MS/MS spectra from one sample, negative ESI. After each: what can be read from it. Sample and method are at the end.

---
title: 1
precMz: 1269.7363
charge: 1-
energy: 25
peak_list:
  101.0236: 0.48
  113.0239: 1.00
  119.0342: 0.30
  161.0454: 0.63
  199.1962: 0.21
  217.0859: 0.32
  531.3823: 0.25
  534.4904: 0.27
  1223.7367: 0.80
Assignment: Ion formula probably C61H109N2O25-. RT 446 s.

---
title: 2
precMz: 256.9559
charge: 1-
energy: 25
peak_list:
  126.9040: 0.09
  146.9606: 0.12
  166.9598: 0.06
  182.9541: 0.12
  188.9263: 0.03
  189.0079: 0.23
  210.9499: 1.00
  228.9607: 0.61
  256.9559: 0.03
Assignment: Likely inorganic or metal-containing ion. RT 447 s.

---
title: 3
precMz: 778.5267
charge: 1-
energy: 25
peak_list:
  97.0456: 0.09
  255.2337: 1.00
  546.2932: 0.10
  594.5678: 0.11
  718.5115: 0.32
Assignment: Ion formula probably C40H77NO11P-. RT 448 s.
Peak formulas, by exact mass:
255.2337 = C16H31O2-

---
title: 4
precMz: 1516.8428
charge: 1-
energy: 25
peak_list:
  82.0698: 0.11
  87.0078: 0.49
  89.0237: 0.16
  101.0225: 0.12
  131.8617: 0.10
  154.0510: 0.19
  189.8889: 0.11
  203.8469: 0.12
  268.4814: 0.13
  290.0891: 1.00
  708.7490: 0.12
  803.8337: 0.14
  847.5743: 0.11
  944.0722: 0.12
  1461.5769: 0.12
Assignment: C71H126N3O31-; most likely C71H127N3O31 as [M-H]-. No structure assigned. RT 449 s.
Peak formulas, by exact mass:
290.0891 = C11H16NO8-
154.0510 = C7H8NO3-
Structure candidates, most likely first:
GM1 d18:1/16:0, CCCCCCCCCCCCCC=CC(O)C(COC1OC(CO)C(OC2OC(CO)C(OC3OC(CO)C(O)C(OC4OC(CO)C(O)C(O)C4O)C3NC(C)=O)C(OC3(C(=O)O)CC(O)C(NC(C)=O)C(C(O)C(O)CO)O3)C2O)C(O)C1O)NC(=O)CCCCCCCCCCCCCCC as [M-H]- 0.29
GD3 d18:1/18:0, CCCCCCCCCCCCCC=CC(O)C(COC1OC(CO)C(OC2OC(CO)C(O)C(OC3(C(=O)O)CC(O)C(NC(C)=O)C(C(O)C(CO)OC4(C(=O)O)CC(O)C(NC(C)=O)C(C(O)C(O)CO)O4)O3)C2O)C(O)C1O)NC(=O)CCCCCCCCCCCCCCCCC as [M+HCOO]- 0.06
GM1 d20:0/14:1, CCCCC=CCCCCCCCC(=O)NC(COC1OC(CO)C(OC2OC(CO)C(OC3OC(CO)C(O)C(OC4OC(CO)C(O)C(O)C4O)C3NC(C)=O)C(OC3(C(=O)O)CC(O)C(NC(C)=O)C(C(O)C(O)CO)O3)C2O)C(O)C1O)C(O)CCCCCCCCCCCCCCCCC as [M-H]- 0.04
GM1 d20:1/14:0, CCCCCCCCCCCCCCCC=CC(O)C(COC1OC(CO)C(OC2OC(CO)C(OC3OC(CO)C(O)C(OC4OC(CO)C(O)C(O)C4O)C3NC(C)=O)C(OC3(C(=O)O)CC(O)C(NC(C)=O)C(C(O)C(O)CO)O3)C2O)C(O)C1O)NC(=O)CCCCCCCCCCCCC as [M-H]- 0.04
CCCCCCCCCCCCCC=CC(O)C(COC1OC(CO)C(OC2OC(CO)C(O)C(OC3OC(CO)C(O)C(OC4OC(COC5(C(=O)O)CC(O)C(NC(C)=O)C(C(O)C(O)CO)O5)C(O)C(O)C4O)C3NC(C)=O)C2O)C(O)C1O)NC(=O)CCCCCCCCCCCCCCC as [M-H]- 0.03
none of these 0.54

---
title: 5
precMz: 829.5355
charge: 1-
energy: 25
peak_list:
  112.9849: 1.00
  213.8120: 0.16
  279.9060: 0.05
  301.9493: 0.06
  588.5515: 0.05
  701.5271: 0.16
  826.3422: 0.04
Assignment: Ion formula probably C41H79N2NaO11P-. Another ion of the same compound would help confirm this. RT 455 s.

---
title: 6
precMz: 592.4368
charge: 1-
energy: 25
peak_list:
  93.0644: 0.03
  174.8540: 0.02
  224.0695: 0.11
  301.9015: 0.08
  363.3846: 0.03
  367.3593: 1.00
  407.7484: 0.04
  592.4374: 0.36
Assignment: Ion formula probably C31H63NO7P-. RT 455 s.
Peak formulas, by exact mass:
592.4374 = C31H63NO7P- (precursor)
367.3593 = C24H47O2-
224.0695 = C7H15NO5P-

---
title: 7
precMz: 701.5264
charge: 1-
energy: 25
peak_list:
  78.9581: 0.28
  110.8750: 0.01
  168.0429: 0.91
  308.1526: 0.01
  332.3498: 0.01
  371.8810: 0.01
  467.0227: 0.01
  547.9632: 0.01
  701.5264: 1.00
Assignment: Ion formula probably C38H74N2O7P-. Another ion of the same compound would help confirm this. RT 456 s.
Peak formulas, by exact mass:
701.5264 = C38H74N2O7P- (precursor)
168.0429 = C4H11NO4P-

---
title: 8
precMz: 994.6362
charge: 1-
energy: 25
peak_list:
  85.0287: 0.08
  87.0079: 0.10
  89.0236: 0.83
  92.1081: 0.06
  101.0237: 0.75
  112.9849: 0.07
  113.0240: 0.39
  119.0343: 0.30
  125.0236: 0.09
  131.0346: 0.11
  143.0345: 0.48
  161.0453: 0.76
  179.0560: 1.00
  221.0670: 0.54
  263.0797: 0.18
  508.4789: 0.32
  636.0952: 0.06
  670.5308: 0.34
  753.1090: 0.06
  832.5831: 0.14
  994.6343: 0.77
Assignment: Tentatively iGb3Cer d18:1/14:0, CCCCCCCCCCCCCC=CC(O)C(COC1OC(CO)C(OC2OC(CO)C(O)C(OC3OC(CO)C(O)C(O)C3O)C2O)C(O)C1O)NC(=O)CCCCCCCCCCCCC or a related isomer (C50H93NO18, [M-H]-). RT 456 s.
Peak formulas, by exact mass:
994.6343 = C50H92NO18- (precursor)
832.5831 = C44H82NO13-
221.0670 = C8H13O7-
179.0560 = C6H11O6-
161.0453 = C6H9O5-
143.0345 = C6H7O4-
131.0346 = C5H7O4-
113.0240 = C5H5O3-

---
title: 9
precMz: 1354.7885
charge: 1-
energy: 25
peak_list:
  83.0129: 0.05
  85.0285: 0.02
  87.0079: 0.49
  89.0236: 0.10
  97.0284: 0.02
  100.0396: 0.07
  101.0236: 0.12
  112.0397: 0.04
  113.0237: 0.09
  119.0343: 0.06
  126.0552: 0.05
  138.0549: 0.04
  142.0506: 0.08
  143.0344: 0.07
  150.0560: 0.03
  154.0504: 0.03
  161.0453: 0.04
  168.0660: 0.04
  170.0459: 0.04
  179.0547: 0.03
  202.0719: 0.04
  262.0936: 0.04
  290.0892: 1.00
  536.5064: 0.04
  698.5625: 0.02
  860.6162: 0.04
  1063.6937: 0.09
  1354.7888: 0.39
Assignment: Tentatively CCCCCCCCCCCCCC=CC(O)C(COC1OC(CO)C(OC2OC(CO)C(OC3OC(COC4(C(=O)O)CC(O)C(NC(C)=O)C(C(O)C(O)CO)O4)C(O)C(O)C3NC(C)=O)C(O)C2O)C(O)C1O)NC(=O)CCCCCCCCCCCCCCC or a related isomer (C65H117N3O26, [M-H]-). RT 457 s.
Peak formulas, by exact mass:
1354.7888 = C65H116N3O26- (precursor)
1063.6937 = C54H99N2O18-
290.0892 = C11H16NO8-
202.0719 = C8H12NO5-
170.0459 = C7H8NO4-
142.0506 = C6H8NO3-
Structure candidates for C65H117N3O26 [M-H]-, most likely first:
GM2 d18:1/16:0, CCCCCCCCCCCCCC=CC(O)C(COC1OC(CO)C(OC2OC(CO)C(OC3OC(CO)C(O)C(O)C3NC(C)=O)C(OC3(C(=O)O)CC(O)C(NC(C)=O)C(C(O)C(O)CO)O3)C2O)C(O)C1O)NC(=O)CCCCCCCCCCCCCCC 0.30
GM2 d20:1/14:0, CCCCCCCCCCCCCCCC=CC(O)C(COC1OC(CO)C(OC2OC(CO)C(OC3OC(CO)C(O)C(O)C3NC(C)=O)C(OC3(C(=O)O)CC(O)C(NC(C)=O)C(C(O)C(O)CO)O3)C2O)C(O)C1O)NC(=O)CCCCCCCCCCCCC 0.23
CCCCCCCCCCCCCC=CC(O)C(COC1OC(CO)C(OC2OC(CO)C(OC3OC(COC4(C(=O)O)CC(O)C(NC(C)=O)C(C(O)C(O)CO)O4)C(O)C(O)C3NC(C)=O)C(O)C2O)C(O)C1O)NC(=O)CCCCCCCCCCCCCCC 0.03
none of these 0.44

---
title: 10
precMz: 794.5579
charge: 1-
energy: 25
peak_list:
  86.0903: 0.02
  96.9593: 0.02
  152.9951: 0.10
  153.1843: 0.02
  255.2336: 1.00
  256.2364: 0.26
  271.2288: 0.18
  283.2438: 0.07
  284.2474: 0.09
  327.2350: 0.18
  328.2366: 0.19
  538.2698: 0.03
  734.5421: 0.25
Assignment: Tentatively the lipid PC 32:0;O (C40H80NO9P, [M+HCOO]-). The spectrum may be mixed. RT 458 s.
Peak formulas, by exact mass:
283.2438 = C21H31-
271.2288 = C16H31O3-
255.2336 = C16H31O2-

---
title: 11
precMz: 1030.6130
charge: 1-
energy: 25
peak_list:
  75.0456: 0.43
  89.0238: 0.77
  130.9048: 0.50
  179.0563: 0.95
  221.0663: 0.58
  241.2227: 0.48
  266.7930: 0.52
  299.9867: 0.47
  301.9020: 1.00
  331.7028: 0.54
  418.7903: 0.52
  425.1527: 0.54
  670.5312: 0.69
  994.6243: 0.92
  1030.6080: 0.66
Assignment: Ion formula probably C50H93ClNO18-. Another ion of the same compound would help confirm this. RT 458 s.

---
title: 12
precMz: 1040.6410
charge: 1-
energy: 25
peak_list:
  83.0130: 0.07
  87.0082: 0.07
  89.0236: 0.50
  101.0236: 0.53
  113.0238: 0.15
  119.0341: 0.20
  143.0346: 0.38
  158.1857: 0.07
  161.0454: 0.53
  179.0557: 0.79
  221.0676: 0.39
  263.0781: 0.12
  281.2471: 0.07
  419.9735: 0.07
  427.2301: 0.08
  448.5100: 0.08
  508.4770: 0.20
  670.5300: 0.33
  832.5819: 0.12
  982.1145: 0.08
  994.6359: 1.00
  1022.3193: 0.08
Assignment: Ion formula probably C51H94NO20-. A better scan would help confirm this. RT 459 s.
Peak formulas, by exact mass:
994.6359 = C50H92NO18- loss of CH2O2
832.5819 = C44H82NO13-
670.5300 = C38H72NO8-
427.2301 = C29H31O3-
263.0781 = C10H15O8-
221.0676 = C8H13O7-
179.0557 = C6H11O6-
161.0454 = C6H9O5-
143.0346 = C6H7O4-
87.0082 = C3H3O3-

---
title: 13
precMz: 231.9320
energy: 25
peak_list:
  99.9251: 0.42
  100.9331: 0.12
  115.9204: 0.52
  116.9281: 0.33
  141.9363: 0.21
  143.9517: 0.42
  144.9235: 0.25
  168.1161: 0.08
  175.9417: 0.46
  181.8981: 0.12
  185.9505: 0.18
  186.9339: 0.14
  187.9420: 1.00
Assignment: Likely inorganic or metal-containing ion. RT 460 s.

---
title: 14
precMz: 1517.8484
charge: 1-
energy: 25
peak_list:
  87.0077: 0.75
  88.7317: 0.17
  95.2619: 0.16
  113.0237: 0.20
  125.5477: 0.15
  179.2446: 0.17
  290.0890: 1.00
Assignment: Ion formula probably C71H126N3O31-. What was isolated is the M+1 isotope of that ion. RT 460 s.

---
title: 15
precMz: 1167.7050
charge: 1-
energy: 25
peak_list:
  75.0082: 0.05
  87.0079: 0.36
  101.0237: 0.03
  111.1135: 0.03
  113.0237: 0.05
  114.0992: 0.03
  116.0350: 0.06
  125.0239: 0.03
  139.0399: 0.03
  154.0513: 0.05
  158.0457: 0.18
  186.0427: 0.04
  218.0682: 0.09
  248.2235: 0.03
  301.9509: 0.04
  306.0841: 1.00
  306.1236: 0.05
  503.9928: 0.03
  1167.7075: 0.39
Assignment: C57H103N2O22-; most likely C57H104N2O22 as [M-H]-. No structure assigned. RT 462 s.
Peak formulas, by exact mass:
1167.7075 = C57H103N2O22- (precursor)
306.0841 = C11H16NO9-
218.0682 = C8H12NO6-
158.0457 = C6H8NO4-
154.0513 = C7H8NO3-
116.0350 = C4H6NO3-
75.0082 = C2H3O3-
Structure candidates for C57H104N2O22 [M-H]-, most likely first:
CCCCCCCCCCCCCC=CC(O)C(COC1OC(CO)C(OC2OC(CO)C(O)C(OC3(C(=O)O)CC(O)C(NC(=O)CO)C(C(O)C(O)CO)O3)C2O)C(O)C1O)NC(=O)CCCCCCCCCCCCCCC 0.43
none of these 0.57

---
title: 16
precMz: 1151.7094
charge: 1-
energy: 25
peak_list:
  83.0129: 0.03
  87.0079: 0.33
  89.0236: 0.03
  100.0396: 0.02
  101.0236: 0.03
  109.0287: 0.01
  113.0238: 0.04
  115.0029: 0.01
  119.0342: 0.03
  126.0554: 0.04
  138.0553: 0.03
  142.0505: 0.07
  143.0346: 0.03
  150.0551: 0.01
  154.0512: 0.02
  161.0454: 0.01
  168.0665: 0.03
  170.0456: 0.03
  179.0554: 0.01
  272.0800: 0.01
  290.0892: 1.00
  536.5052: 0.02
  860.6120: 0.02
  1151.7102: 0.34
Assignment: C57H103N2O21-; most likely C57H104N2O21 as [M-H]-. No structure assigned. RT 463 s.
Peak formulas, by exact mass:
1151.7102 = C57H103N2O21- (precursor)
290.0892 = C11H16NO8-
142.0505 = C6H8NO3-
Structure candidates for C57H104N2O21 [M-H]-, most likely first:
GM3 d18:1/16:0, CCCCCCCCCCCCCC=CC(O)C(COC1OC(CO)C(OC2OC(CO)C(O)C(OC3(C(=O)O)CC(O)C(NC(C)=O)C(C(O)C(O)CO)O3)C2O)C(O)C1O)NC(=O)CCCCCCCCCCCCCCC 0.30
GM3 d20:1/14:0, CCCCCCCCCCCCCCCC=CC(O)C(COC1OC(CO)C(OC2OC(CO)C(O)C(OC3(C(=O)O)CC(O)C(NC(C)=O)C(C(O)C(O)CO)O3)C2O)C(O)C1O)NC(=O)CCCCCCCCCCCCC 0.10
CCCCCCCCCCCCCCC=CC(O)C(COC1OC(CO)C(OC2OC(CO)C(O)C(OC3(C(=O)O)CC(O)C(NC(C)=O)C(C(O)C(O)CO)O3)C2O)C(O)C1O)NC(=O)CCCCCCCCCCCCCC 0.03
CCCCCCCCCC=CC(O)C(COC1OC(CO)C(OC2OC(CO)C(O)C(OC3(C(=O)O)CC(O)C(NC(C)=O)C(C(O)C(O)CO)O3)C2O)C(O)C1O)NC(=O)CCCCCCCCCCCCCCCCCCC 0.03
none of these 0.54

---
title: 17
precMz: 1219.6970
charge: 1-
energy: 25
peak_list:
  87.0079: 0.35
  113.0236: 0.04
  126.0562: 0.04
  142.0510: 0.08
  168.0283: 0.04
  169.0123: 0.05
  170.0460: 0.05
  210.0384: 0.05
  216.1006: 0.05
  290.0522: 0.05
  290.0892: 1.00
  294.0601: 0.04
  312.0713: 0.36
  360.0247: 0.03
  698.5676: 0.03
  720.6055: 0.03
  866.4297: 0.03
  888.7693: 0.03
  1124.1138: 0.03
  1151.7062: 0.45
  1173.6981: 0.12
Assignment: Tentatively GM3 d18:0/16:1, CCCCCCC=CCCCCCCCC(=O)NC(COC1OC(CO)C(OC2OC(CO)C(O)C(OC3(C(=O)O)CC(O)C(NC(C)=O)C(C(O)C(O)CO)O3)C2O)C(O)C1O)C(O)CCCCCCCCCCCCCCC or a related isomer (C57H104N2O21, [M-H+HCOONa]-). Likely class: Sphingolipids. Another ion of the same compound would help confirm this. RT 464 s.
Peak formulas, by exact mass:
312.0713 = C11H15NNaO8-
294.0601 = C11H13NNaO7-
290.0892 = C11H16NO8-
290.0522 = C10H12NO9-
216.1006 = C11H15NNaO2-
210.0384 = C7H9NNaO5-
170.0460 = C7H8NO4-
169.0123 = C5H6NaO5-
142.0510 = C6H8NO3-
126.0562 = C6H8NO2-

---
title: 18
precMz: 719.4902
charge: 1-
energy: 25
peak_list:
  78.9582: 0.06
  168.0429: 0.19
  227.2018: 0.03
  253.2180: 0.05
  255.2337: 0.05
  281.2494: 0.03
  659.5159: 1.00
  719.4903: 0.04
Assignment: Composition C38H72O10P-; not identified further. A better scan would help confirm this. The spectrum may be mixed. RT 464 s.

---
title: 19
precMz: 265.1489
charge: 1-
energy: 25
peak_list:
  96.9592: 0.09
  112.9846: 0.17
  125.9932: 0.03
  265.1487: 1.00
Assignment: Ion formula probably C12H25O4S-. A better scan would help confirm this. RT 465 s.

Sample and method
Sample origin: Homo sapiens
Mass spectrometer: ABI Sciex 6600 TripleTOF
Study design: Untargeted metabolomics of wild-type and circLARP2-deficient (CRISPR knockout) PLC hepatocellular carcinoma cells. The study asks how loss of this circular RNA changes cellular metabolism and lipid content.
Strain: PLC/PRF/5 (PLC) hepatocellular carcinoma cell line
Genotype: wild type
Material: Cultured cells
Run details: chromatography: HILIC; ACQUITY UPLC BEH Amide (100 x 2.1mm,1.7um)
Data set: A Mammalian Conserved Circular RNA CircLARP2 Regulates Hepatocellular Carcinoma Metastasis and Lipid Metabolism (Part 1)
